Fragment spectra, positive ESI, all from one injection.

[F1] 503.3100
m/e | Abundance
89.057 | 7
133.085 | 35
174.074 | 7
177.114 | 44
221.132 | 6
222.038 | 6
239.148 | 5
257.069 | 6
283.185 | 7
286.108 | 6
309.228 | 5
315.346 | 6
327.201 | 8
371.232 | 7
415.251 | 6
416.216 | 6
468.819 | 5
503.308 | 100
Likely undecaethylene glycol, OCCOCCOCCOCCOCCOCCOCCOCCOCCOCCOCCO (C22H46O12, [M+H]+). Class: Organooxygen compounds. Estimated probability 0.85. Eluted at 2.8 min.
Chance of each structure for C22H46O12 [M+H]+: undecaethylene glycol, OCCOCCOCCOCCOCCOCCOCCOCCOCCOCCOCCO, p=0.85; other, p=0.15
Assigned peaks: 503.308: C22H47O12+ (precursor); 415.251: C18H39O10+ (*OCCOCCOCCOCCOCCOCCOCCOCCOCCO); 371.232: C16H35O9+ (*OCCOCCOCCOCCOCCOCCOCCOCCO); 327.201: C14H31O8+ (*OCCOCCOCCOCCOCCOCCOCCO); 309.228: C15H33O6+; 239.148: C10H23O6+ (*OCCOCCOCCOCCOCCO); 221.132: C17H17+; 177.114: C8H17O4+ (*CCOCCOCCOCCO); 133.085: C6H13O3+ (*CCOCCOCCO)

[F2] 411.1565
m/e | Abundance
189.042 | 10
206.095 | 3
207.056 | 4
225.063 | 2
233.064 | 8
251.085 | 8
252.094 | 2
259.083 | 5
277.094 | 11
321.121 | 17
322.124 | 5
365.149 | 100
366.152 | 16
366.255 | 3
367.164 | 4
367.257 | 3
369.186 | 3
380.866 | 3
Candidate ion formulas, none certain: C15H27N2O11+ (score 0.13, explains 85%). Losses from the precursor: CH2O2 to 365.149. Eluted at 2.3 min.

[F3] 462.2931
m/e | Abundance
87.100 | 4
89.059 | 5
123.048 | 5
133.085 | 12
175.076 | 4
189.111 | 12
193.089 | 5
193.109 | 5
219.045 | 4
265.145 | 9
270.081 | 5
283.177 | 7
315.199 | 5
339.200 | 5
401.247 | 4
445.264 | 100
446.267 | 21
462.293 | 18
Ion C19H44NO11+, likely [M+NH4]+ of C19H40O11; structure open. Class: Glycerolipids. This scan alone may not settle the call. Estimated probability 0.91. Eluted at 2.5 min.
Assigned peaks: 462.293: C19H44NO11+ (precursor); 445.264: C19H41O11+; 283.177: C12H27O7+; 193.109: C8H17O5+; 189.111: C9H17O4+; 175.076: C11H11O2+; 133.085: C6H13O3+; 89.059: C4H9O2+

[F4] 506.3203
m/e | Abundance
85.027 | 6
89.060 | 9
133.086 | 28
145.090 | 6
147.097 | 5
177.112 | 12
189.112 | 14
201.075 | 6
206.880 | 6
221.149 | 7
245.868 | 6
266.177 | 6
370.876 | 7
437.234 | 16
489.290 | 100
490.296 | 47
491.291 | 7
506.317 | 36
Ion C21H48NO12+, likely [M+NH4]+ of C21H44O12; structure open. Class: Glycerolipids. Estimated probability 0.89. Eluted at 2.6 min.
Chance of each structure for C21H44O12 [M+NH4]+: OCCOCCOCCOCCOCCOCC(O)COCCOCCOCCOCCO (in silico), p=0.06; OCCOCCOCCOCCOCCOCCOCC(O)COCCOCCOCCO (in silico), p=0.05; other, p=0.89
Assigned peaks: 506.317: C21H48NO12+ (precursor); 489.290: C21H45O12+; 266.177: C15H24NO3+; 201.075: C9H13O5+; 189.112: C9H17O4+; 177.112: C8H17O4+; 133.086: C6H13O3+; 89.060: C4H9O2+

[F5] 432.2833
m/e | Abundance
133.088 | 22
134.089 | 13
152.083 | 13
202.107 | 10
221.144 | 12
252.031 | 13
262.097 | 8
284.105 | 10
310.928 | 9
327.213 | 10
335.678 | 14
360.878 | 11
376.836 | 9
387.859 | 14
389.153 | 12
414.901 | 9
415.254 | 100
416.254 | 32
Best ion formula, uncertain: C18H42NO10+. This scan alone may not settle the call. Estimated probability 0.82. Eluted at 2.6 min.
Assigned peaks: 416.254: C17H38NO10+; 415.254: C18H39O10+; 202.107: C9H16NO4+; 133.088: C6H13O3+

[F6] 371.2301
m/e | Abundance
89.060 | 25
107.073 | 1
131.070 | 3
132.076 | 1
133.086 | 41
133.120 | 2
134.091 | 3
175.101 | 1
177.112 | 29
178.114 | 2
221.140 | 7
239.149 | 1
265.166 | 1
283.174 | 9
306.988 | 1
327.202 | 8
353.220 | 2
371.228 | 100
Likely Octaethylene glycol, OCCOCCOCCOCCOCCOCCOCCOCCO (C16H34O9, [M+H]+). Class: Organooxygen compounds. Estimated probability 0.85. Eluted at 2.4 min.
Chance of each structure for C16H34O9 [M+H]+: Octaethylene glycol, OCCOCCOCCOCCOCCOCCOCCOCCO, p=0.85; other, p=0.15
Assigned peaks: 371.228: C16H35O9+ (precursor); 353.220: C16H33O8+; 327.202: C14H31O8+; 283.174: C12H27O7+ (*OCCOCCOCCOCCOCCOCCO); 221.140: C10H21O5+ (*CCOCCOCCOCCOCCO); 177.112: C8H17O4+ (*CCOCCOCCOCCO); 133.086: C6H13O3+ (*CCOCCOCCO); 131.070: C6H11O3+; 89.060: C4H9O2+ (*CCOCCO)

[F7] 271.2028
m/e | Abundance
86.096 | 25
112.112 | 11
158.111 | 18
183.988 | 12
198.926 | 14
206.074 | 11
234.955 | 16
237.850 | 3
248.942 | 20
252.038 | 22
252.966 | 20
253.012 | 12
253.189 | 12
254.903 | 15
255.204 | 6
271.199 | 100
Ion formula C14H27N2O3+; adduct and structure open. This scan alone may not settle the call. Eluted at 2.4 min.

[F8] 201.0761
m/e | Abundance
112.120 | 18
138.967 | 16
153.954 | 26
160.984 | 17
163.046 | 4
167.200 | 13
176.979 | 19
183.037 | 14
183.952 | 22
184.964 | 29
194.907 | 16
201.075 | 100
Reads as inorganic or metal-containing ion. This scan alone may not settle the call. Estimated probability 0.66. Eluted at 2.4 min.

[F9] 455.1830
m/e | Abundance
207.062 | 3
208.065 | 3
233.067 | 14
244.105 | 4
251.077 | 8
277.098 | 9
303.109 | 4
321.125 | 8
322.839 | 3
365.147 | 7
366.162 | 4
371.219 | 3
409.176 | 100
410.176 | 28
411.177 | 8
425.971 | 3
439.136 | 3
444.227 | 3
Reads as metal adduct ion. Estimated probability 0.50. Eluted at 2.5 min.

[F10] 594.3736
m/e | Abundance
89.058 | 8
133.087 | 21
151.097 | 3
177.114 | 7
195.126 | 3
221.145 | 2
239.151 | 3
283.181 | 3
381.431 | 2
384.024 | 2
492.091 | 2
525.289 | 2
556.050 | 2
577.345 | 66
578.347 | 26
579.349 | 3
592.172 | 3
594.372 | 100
Candidate ion formulas, none certain: C31H52N3O8+ (score 0.20, explains 71%). Losses from the precursor: NH3 to 577.345. Eluted at 2.8 min.

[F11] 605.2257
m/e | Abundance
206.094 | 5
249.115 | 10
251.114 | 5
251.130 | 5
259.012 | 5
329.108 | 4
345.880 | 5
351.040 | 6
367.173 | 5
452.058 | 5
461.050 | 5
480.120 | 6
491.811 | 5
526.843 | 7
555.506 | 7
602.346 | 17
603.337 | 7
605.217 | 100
Best ion formula, uncertain: C28H38NaO13+. This scan alone may not settle the call. Eluted at 2.8 min.

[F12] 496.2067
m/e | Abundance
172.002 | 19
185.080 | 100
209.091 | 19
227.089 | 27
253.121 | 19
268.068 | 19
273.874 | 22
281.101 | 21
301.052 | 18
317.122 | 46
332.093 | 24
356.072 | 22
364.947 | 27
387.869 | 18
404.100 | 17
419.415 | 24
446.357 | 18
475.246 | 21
Ion formula C20H34NO13+; adduct and structure open. This scan alone may not settle the call. Eluted at 2.3 min.

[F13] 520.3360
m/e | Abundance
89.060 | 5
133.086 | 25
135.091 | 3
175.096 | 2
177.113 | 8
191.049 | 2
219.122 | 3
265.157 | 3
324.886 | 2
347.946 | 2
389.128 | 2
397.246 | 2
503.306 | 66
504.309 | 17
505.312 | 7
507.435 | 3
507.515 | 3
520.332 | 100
Likely undecaethylene glycol, OCCOCCOCCOCCOCCOCCOCCOCCOCCOCCOCCO (C22H46O12, [M+NH4]+). Class: Organooxygen compounds. Estimated probability 0.81. Eluted at 2.8 min.
Chance of each structure for C22H46O12 [M+NH4]+: undecaethylene glycol, OCCOCCOCCOCCOCCOCCOCCOCCOCCOCCOCCO, p=0.81; other, p=0.19
Assigned peaks: 520.332: C22H50NO12+ (precursor); 503.306: C22H47O12+; 265.157: C19H21O+; 219.122: C10H19O5+; 177.113: C8H17O4+ (*CCOCCOCCOCCO); 133.086: C6H13O3+ (*CCOCCOCCO); 89.060: C4H9O2+ (*CCOCCO)

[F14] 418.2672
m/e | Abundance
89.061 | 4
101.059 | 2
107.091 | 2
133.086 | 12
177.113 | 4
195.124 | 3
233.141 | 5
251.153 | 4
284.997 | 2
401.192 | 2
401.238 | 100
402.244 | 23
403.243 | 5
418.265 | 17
Ion C17H40NO10+, likely [M+NH4]+ of C17H36O10; structure open. Class: Glycerolipids. Estimated probability 0.84. Eluted at 2.4 min.
Chance of each structure for C17H36O10 [M+NH4]+: OCCOCCOCCOCCOCC(O)COCCOCCOCCO (in silico), p=0.06; OCCOCCOCCOCCOCCOCC(O)COCCOCCO (in silico), p=0.05; other, p=0.89
Assigned peaks: 418.265: C17H40NO10+ (precursor); 401.238: C17H37O10+; 133.086: C6H13O3+

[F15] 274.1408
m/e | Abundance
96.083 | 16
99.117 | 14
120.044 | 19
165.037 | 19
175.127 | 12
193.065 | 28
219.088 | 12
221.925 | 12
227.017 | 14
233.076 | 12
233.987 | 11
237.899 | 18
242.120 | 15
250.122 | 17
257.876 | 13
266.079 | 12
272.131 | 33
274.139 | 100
Fragments with one fitting formula: 99.117 C7H15+, 96.083 C6H10N+. Eluted at 2.8 min.

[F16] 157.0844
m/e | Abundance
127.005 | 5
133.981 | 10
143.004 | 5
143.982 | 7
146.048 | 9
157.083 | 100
Best ion formula, uncertain: C6H14NaO3+. This scan alone may not settle the call. Eluted at 2.6 min.

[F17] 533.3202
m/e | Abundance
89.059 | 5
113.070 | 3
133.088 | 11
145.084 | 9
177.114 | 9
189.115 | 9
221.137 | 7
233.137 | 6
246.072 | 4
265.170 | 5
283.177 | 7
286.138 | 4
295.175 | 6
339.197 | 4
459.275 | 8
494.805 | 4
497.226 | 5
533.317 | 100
Ion C23H49O13+, likely [M+H]+ of C23H48O13; structure open. This scan alone may not settle the call. Estimated probability 0.73. Eluted at 2.7 min.
Assigned peaks: 533.317: C23H49O13+ (precursor); 459.275: C20H43O11+; 295.175: C13H27O7+; 283.177: C12H27O7+; 233.137: C11H21O5+; 221.137: C10H21O5+; 189.115: C9H17O4+; 177.114: C8H17O4+; 145.084: C7H13O3+; 133.088: C6H13O3+; 89.059: C4H9O2+

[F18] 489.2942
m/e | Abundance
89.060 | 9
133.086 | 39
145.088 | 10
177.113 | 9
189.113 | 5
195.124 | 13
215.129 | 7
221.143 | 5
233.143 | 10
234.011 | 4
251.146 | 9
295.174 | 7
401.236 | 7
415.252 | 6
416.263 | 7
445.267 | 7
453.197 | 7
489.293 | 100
Ion C21H45O12+, likely [M+H]+ of C21H44O12; structure open. This scan alone may not settle the call. Estimated probability 0.87. Eluted at 2.6 min.
Assigned peaks: 489.293: C21H45O12+ (precursor); 445.267: C19H41O11+; 415.252: C18H39O10+; 401.236: C17H37O10+; 295.174: C13H27O7+; 251.146: C18H19O+; 215.129: C11H19O4+; 195.124: C8H19O5+; 189.113: C9H17O4+; 177.113: C8H17O4+; 145.088: C7H13O3+; 133.086: C6H13O3+; 89.060: C4H9O2+

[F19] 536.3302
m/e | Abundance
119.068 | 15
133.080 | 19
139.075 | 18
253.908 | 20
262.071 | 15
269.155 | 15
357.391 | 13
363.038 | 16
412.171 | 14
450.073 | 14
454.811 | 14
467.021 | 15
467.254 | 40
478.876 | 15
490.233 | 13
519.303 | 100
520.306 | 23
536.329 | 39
Losses from the precursor: NH3 to 519.303. Fragments with one fitting formula: 119.068 C5H11O3+. Eluted at 2.5 min.

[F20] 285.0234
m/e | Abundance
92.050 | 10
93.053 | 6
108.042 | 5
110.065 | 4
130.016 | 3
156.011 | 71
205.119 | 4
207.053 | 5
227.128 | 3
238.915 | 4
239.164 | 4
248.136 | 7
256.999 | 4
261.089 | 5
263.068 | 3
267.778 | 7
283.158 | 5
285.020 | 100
Tentatively Sulfaclozine, Nc1ccc(S(=O)(=O)Nc2cncc(Cl)n2)cc1 (C10H9ClN4O2S, [M+H]+). Class: Benzene and substituted derivatives. Estimated probability 0.56. Eluted at 2.7 min.
Chance of each structure for C10H9ClN4O2S [M+H]+: Sulfaclozine, Nc1ccc(S(=O)(=O)Nc2cncc(Cl)n2)cc1, p=0.56; Sulfachloropyridazine, Nc1ccc(S(=O)(=O)Nc2ccc(Cl)nn2)cc1, p=0.25; sulfachlorpyrazine, Nc1ccc(S(=O)(=O)Nc2cnc(Cl)cn2)cc1, p=0.03; other, p=0.16
Assigned peaks: 285.020: C10H10ClN4O2S+ (precursor); 156.011: C6H6NO2S+; 130.016: C4H5ClN3+; 92.050: C6H6N+

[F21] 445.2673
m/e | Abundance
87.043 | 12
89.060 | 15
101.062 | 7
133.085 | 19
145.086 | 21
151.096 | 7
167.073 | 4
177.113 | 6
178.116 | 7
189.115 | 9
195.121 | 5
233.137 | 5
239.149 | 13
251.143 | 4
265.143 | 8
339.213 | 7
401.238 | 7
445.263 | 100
Best ion formula, uncertain: C19H41O11+. Estimated probability 0.56. Eluted at 2.5 min.
Chance of each structure for C19H40O11 [M+H]+: OCCOCCOCCOCC(COCCOCCOCCO)OCCOCCO, p=0.32; OCCOCCOCCOCCOCCOCCOCCOCCOCCOCO, p=0.14; other, p=0.54
Assigned peaks: 445.263: C19H41O11+ (precursor); 401.238: C17H37O10+; 239.149: C10H23O6+; 233.137: C11H21O5+; 195.121: C8H19O5+; 177.113: C8H17O4+; 151.096: C6H15O4+; 145.086: C7H13O3+; 133.085: C6H13O3+; 89.060: C4H9O2+; 87.043: C4H7O2+

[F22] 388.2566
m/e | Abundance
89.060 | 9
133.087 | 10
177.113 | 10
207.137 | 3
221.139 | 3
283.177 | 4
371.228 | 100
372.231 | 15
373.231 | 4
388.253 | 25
Likely Octaethylene glycol, OCCOCCOCCOCCOCCOCCOCCOCCO (C16H34O9, [M+NH4]+). Class: Organooxygen compounds. Estimated probability 0.89. Eluted at 2.4 min.
Chance of each structure for C16H34O9 [M+NH4]+: Octaethylene glycol, OCCOCCOCCOCCOCCOCCOCCOCCO, p=0.89; other, p=0.11
Assigned peaks: 388.253: C16H38NO9+ (precursor); 371.228: C16H35O9+; 283.177: C12H27O7+ (*OCCOCCOCCOCCOCCOCCO); 177.113: C8H17O4+ (*CCOCCOCCOCCO); 133.087: C6H13O3+ (*CCOCCOCCO); 89.060: C4H9O2+ (*CCOCCO)

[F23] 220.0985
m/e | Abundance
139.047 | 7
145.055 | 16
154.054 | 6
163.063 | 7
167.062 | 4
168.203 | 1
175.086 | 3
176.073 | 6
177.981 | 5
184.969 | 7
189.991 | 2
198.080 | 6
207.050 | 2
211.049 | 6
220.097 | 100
Best ion formula, uncertain: C12H14NO3+. This scan alone may not settle the call. Eluted at 2.4 min.

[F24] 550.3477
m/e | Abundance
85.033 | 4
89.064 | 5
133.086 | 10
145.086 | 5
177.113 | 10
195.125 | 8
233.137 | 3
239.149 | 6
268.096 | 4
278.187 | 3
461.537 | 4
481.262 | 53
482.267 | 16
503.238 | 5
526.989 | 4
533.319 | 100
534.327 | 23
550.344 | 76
Ion C23H52NO13+, likely [M+NH4]+ of C23H48O13; structure open. Class: Glycerolipids. Estimated probability 0.84. Eluted at 2.7 min.
Chance of each structure for C23H48O13 [M+NH4]+: OCCOCCOCCOCCOCCOCC(O)COCCOCCOCCOCCOCCO (in silico), p=0.09; OCCOCCOCCOCCOCCOCCOCC(O)COCCOCCOCCOCCO (in silico), p=0.04; other, p=0.87
Assigned peaks: 550.344: C23H52NO13+ (precursor); 533.319: C23H49O13+; 239.149: C10H23O6+; 177.113: C8H17O4+; 145.086: C7H13O3+; 133.086: C6H13O3+

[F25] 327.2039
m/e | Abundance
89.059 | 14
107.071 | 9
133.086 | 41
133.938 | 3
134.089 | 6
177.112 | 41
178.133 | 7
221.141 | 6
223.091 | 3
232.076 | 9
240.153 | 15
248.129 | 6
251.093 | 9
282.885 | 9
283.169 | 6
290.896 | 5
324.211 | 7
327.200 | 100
Tentatively heptaethylene glycol, OCCOCCOCCOCCOCCOCCOCCO (C14H30O8, [M+H]+). Class: Organooxygen compounds. Estimated probability 0.67. Eluted at 2.4 min.
Chance of each structure for C14H30O8 [M+H]+: heptaethylene glycol, OCCOCCOCCOCCOCCOCCOCCO, p=0.67; other, p=0.33
Assigned peaks: 327.200: C14H31O8+ (precursor); 221.141: C10H21O5+; 177.112: C8H17O4+; 133.086: C6H13O3+; 107.071: C4H11O3+; 89.059: C4H9O2+

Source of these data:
Organism or sample type: Homo sapiens
Acquired on: maXis
Study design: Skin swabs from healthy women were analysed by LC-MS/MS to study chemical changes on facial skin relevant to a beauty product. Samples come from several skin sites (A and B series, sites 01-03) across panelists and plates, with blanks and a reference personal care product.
Sample metadata: material: facial skin swab; extract: ethanol-water 1:1; method: C18 reverse phase, ESI positive, maXis; clinical group: healthy
Project: Shiseido skin samples
MassIVE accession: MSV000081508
